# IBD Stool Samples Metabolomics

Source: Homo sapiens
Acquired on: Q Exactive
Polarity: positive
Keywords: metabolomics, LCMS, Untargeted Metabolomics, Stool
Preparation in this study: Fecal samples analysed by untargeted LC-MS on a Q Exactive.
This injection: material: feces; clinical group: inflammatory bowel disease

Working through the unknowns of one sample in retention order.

{"spectrum": "F1", "prec_mz": 326.0378, "z": "1+", "rt_sec": 103, "peaks": [[70.065, 163, "C4H8N+"], [84.081, 207], [86.097, 189], [232.029, 240, "C9H6N5OS+ (C2H6O2S lost)"], [233.037, 448, "C9H7N5OS+•"], [246.045, 203, "C10H8N5OS+ (CH4O2S lost)"], [260.024, 341, "C10H6N5O2S+ (CH6OS lost)"], [261.032, 476, "C10H7N5O2S+•"], [308.027, 825, "C11H10N5O2S2+ (H2O lost)"], [326.038, 999, "C11H12N5O3S2+ precursor"]]}
-> [M+H]+ of C11H11N5O3S2, probably Urothion, CSc1c(C(O)CO)sc2nc3nc(N)[nH]c(=O)c3nc12. Class: Pteridines and derivatives. Estimated probability 0.76.
Possible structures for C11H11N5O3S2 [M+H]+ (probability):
- Urothion, CSc1c(C(O)CO)sc2nc3nc(N)[nH]c(=O)c3nc12, p=0.76
- none of these, p=0.24

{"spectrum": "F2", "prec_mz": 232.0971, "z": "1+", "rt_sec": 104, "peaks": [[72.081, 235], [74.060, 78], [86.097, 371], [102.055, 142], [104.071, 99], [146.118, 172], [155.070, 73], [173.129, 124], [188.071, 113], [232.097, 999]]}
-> Tentative composition C13H14NO3+.

{"spectrum": "F3", "prec_mz": 316.2237, "z": "1+", "rt_sec": 104, "peaks": [[72.081, 999, "C4H10N+"], [86.097, 147, "C5H12N+"], [105.070, 122, "C8H9+"], [116.071, 171, "C5H10NO2+"], [171.149, 720, "C9H19N2O+ (C6H11NO3 lost)"], [172.153, 69], [173.129, 99, "C8H17N2O2+ (C7H13NO2 lost)"], [197.129, 57, "C10H17N2O2+ (C5H13NO2 lost)"], [199.145, 287, "C10H19N2O2+ (C5H11NO2 lost)"], [217.155, 72, "C10H21N2O3+ (C5H9NO lost)"]]}
-> Likely CC(C)C(N)C(=O)NC(C(=O)NC(C(=O)O)C(C)C)C(C)C or a close isomer (C15H29N3O4, [M+H]+). Estimated probability 0.71.
Possible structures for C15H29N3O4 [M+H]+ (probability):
- CC(C)C(N)C(=O)NC(C(=O)NC(C(=O)O)C(C)C)C(C)C, p=0.71
- none of these, p=0.29
